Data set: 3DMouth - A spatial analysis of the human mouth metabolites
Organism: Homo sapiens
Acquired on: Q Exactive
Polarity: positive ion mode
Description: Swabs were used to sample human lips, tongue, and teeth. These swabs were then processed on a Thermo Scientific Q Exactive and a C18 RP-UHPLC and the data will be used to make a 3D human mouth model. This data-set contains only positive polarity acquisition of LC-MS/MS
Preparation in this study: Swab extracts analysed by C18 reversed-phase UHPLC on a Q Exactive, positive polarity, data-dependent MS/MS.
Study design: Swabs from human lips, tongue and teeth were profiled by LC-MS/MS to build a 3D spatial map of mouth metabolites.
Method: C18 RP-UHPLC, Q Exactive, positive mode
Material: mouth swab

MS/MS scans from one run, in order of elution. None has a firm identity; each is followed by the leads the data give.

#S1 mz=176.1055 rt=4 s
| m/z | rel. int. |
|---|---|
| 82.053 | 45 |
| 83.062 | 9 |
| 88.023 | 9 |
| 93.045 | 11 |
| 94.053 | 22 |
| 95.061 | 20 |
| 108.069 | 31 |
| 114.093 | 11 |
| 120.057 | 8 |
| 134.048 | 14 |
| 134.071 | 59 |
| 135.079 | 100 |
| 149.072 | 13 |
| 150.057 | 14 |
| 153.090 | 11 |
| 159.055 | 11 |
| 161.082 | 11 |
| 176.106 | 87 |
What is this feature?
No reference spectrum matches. No formula scored well. Fragments with one fitting formula: 83.062 C4H7N2+.

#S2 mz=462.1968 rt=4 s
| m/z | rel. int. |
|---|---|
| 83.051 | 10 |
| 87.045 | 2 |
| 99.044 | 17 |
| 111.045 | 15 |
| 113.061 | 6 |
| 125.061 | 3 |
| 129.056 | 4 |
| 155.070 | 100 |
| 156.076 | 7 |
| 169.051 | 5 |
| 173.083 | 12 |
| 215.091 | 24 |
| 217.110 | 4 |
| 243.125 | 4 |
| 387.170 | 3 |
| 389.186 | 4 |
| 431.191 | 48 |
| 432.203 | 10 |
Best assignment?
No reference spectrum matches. Candidate ion formulas, none certain: C20H32NO11+ 0.40; C18H33NNaO11+ 0.14.

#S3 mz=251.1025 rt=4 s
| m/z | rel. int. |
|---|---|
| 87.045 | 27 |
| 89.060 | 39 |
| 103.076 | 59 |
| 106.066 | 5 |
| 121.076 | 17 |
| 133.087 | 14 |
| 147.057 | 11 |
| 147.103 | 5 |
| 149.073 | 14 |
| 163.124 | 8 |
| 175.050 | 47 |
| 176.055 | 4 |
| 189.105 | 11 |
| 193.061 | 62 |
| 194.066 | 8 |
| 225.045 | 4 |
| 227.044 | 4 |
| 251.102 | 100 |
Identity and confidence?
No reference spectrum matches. Candidate ion formulas, none certain: C12H15N2O4+ 0.63. The first would be C12H14N2O4 as [M+H]+. If C12H15N2O4+: fragments: 193.061 C9H9N2O3+, 189.105 C11H13N2O+, 175.050 C9H7N2O2+, 163.124 C10H15N2+, 149.073 C8H9N2O+, 147.057 C8H7N2O+, 121.076 C7H9N2+, 106.066 C7H8N+, 103.076 C5H11O2+, 89.060 C4H9O2+, 87.045 C4H7O2+.

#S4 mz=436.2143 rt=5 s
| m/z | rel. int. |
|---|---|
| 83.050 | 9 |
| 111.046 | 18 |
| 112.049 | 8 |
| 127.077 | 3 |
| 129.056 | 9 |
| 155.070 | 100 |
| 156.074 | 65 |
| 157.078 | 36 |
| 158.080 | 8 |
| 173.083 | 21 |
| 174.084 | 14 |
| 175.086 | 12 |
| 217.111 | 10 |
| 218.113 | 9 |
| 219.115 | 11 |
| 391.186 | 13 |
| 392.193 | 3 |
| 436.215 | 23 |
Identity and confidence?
Likely magnesium adduct ion: MgC16H34N3O9+. Confidence 0.76.

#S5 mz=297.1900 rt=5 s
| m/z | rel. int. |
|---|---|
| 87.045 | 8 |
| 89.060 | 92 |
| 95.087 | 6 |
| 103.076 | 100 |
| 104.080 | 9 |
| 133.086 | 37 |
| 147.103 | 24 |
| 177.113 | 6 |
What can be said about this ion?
[M+H]+ of C13H28O7; a weak lead is hexaethylene glycol monomethyl ether, COCCOCCOCCOCCOCCOCCO or something close to it. Class: Organooxygen compounds. Confidence 0.52.
Candidates for C13H28O7 [M+H]+, with the chance of each: hexaethylene glycol monomethyl ether, COCCOCCOCCOCCOCCOCCO 0.45 | other 0.55
Peaks: 177.113 C8H17O4+ | 147.103 C7H15O3+ | 133.086 C6H13O3+ | 103.076 C5H11O2+ | 95.087 C7H11+ | 89.060 C4H9O2+ | 87.045 C4H7O2+

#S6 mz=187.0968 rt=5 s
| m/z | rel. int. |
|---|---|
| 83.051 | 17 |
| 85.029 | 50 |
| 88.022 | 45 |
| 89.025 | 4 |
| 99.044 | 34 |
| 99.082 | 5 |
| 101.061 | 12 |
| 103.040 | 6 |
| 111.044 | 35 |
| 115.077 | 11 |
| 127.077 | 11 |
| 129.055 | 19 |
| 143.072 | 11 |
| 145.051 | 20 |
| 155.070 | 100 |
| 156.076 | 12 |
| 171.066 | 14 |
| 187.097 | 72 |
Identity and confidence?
Likely formula C9H14O4 ([M+H]+, ion C9H15O4+). Confidence 0.72.
Candidates for C9H14O4 [M+H]+, with the chance of each: 4-(1-methoxyethoxy)-2,5-dimethylfuran-3-one, COC(C)OC1=C(C)OC(C)C1=O 0.16 | other 0.84
Peaks: 187.097 C9H15O4+ (precursor) | 171.066 C8H11O4+ loss of CH4 | 145.051 C6H9O4+ loss of C3H6 | 143.072 C7H11O3+ loss of C2H4O | 129.055 C6H9O3+ loss of C3H6O | 127.077 C7H11O2+ loss of C2H4O2 | 115.077 C6H11O2+ loss of C3H4O2 | 111.044 C6H7O2+ loss of C3H8O2 | 103.040 C4H7O3+ loss of C5H8O | 101.061 C5H9O2+ loss of C4H6O2 | 99.082 C6H11O+ loss of C3H4O3 | 99.044 C5H7O2+ loss of C4H8O2 | 85.029 C4H5O2+ | 83.051 C5H7O+

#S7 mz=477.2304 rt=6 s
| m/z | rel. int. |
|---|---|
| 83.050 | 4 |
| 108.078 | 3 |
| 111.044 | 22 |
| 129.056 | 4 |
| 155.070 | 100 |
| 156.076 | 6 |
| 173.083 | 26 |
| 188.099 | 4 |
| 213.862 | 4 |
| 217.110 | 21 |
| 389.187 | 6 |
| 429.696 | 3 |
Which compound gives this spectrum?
Likely formula C22H36O11 ([M+H]+, ion C22H37O11+). Confidence 0.77.
Candidates for C22H36O11 [M+H]+, with the chance of each: O=C1CCCCC(=O)OCCOCCOC(=O)CCCCC(=O)OCCOCCOCCO1 (in silico) 0.20 | other 0.80
Peaks: 217.110 C10H17O5+ | 173.083 C8H13O4+ | 111.044 C6H7O2+

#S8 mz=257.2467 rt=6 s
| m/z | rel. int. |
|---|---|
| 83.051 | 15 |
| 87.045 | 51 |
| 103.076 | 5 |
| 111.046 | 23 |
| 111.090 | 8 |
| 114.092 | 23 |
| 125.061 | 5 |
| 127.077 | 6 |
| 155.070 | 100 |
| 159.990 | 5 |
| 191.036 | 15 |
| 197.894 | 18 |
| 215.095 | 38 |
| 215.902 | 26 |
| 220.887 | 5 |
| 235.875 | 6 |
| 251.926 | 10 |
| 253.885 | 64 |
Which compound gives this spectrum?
Reads as inorganic or metal-containing ion. This scan alone may not settle the call. Confidence 0.75.

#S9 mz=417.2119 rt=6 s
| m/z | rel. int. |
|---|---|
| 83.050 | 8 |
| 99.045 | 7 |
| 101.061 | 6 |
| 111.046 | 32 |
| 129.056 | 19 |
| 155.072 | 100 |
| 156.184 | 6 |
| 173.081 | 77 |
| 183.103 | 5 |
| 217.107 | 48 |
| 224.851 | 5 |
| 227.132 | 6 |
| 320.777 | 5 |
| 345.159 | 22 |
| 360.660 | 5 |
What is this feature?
Likely formula C20H32O9 ([M+H]+, ion C20H33O9+). Confidence 0.72.
Candidates for C20H32O9 [M+H]+, with the chance of each: O=C1CCCCC(=O)OCCOCCOC(=O)CCCCC(=O)OCCCCO1 (in silico) 0.12 | CC1CCOC(=O)CCCCC(=O)OCCOCCOC(=O)CCCCC(=O)O1 (in silico) 0.03 | other 0.85
Peaks: 345.159 C16H25O8+ loss of C4H8O | 217.107 C10H17O5+ | 183.103 C10H15O3+ | 173.081 C8H13O4+ | 129.056 C6H9O3+ | 111.046 C6H7O2+ | 101.061 C5H9O2+ | 99.045 C5H7O2+ | 83.050 C5H7O+

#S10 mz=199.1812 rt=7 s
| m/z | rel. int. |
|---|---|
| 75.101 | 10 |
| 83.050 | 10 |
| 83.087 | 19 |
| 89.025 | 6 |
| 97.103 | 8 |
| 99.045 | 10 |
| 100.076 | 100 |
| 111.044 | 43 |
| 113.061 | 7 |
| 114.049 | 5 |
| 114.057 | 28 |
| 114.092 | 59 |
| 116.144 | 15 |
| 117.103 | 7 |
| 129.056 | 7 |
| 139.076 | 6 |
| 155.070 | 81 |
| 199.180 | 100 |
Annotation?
Best ion formula, uncertain: C11H23N2O+. This scan alone may not settle the call. Confidence 0.71.
Peaks: 199.180 C11H23N2O+ (precursor) | 117.103 C5H13N2O+ loss of C6H10 | 116.144 C7H18N+ loss of C4H5NO | 114.092 C6H12NO+ loss of C5H11N | 100.076 C5H10NO+ loss of C6H13N | 97.103 C7H13+ | 83.087 C6H11+ | 83.050 C5H7O+

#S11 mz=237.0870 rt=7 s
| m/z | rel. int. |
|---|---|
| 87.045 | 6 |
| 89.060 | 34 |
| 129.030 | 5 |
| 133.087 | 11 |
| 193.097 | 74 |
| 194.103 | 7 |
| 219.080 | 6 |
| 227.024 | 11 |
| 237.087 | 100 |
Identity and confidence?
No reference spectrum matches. Candidate ion formulas, none certain: C11H13N2O4+ 0.89. The first would be C11H12N2O4 as [M+H]+. If C11H13N2O4+: peaks explained: 219.080 C11H11N2O3+, 193.097 C10H13N2O2+, 129.030 C4H5N2O3+, 89.060 C4H9O2+, 87.045 C4H7O2+. Neutral losses: CO2 to 193.097.

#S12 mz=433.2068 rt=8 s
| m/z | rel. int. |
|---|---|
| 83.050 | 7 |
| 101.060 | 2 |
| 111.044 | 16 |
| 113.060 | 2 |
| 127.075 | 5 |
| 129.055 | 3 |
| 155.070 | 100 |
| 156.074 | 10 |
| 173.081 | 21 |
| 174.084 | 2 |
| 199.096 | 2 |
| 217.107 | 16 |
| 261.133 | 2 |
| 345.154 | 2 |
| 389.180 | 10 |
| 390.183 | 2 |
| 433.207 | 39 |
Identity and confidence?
[M+H]+ of C20H32O10; best candidate, uncertain: 1,4,7,14,17,20-hexaoxacyclohexacosane-8,13,21,26-tetrone, O=C1CCCCC(=O)OCCOCCOC(=O)CCCCC(=O)OCCOCCO1. Class: Carboxylic acids and derivatives. Confidence 0.67.
Candidates for C20H32O10 [M+H]+, with the chance of each: 1,4,7,14,17,20-hexaoxacyclohexacosane-8,13,21,26-tetrone, O=C1CCCCC(=O)OCCOCCOC(=O)CCCCC(=O)OCCOCCO1 0.67 | other 0.33
Peaks: 433.207 C20H33O10+ (precursor) | 389.180 C18H29O9+ loss of C2H4O | 217.107 C10H17O5+ | 173.081 C8H13O4+ | 127.075 C7H11O2+ | 111.044 C6H7O2+ | 83.050 C5H7O+

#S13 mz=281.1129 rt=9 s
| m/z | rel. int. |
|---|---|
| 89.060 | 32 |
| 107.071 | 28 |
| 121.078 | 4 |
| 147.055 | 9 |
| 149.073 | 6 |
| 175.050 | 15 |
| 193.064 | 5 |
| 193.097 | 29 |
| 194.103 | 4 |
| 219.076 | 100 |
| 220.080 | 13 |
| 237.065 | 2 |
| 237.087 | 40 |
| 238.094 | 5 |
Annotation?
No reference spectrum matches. Candidate ion formulas, none certain: C13H17N2O5+ 0.74. The first would be C13H16N2O5 as [M+H]+. If C13H17N2O5+: assigned ions: 237.087 C11H13N2O4+, 219.076 C11H11N2O3+, 193.097 C10H13N2O2+, 175.050 C9H7N2O2+, 149.073 C8H9N2O+, 147.055 C8H7N2O+, 107.071 C4H11O3+, 89.060 C4H9O2+.

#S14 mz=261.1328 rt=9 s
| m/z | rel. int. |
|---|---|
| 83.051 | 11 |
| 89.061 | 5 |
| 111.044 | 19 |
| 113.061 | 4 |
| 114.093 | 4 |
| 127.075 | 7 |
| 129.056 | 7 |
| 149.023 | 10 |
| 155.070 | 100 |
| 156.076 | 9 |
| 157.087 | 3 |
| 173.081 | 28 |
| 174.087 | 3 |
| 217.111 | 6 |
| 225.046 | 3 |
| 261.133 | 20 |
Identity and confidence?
Likely magnesium adduct ion: MgC12H19N3O2+. Confidence 0.65.

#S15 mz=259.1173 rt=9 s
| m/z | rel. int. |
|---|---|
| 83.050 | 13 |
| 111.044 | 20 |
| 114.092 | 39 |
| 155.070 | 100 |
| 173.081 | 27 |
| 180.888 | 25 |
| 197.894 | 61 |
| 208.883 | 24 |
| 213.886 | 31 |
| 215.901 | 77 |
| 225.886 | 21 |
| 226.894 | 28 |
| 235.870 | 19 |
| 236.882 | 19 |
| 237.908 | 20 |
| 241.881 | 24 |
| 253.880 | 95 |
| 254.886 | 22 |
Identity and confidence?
Best ion formula, uncertain: C12H19O6+. Much of the strong signal is not assigned to this ion.
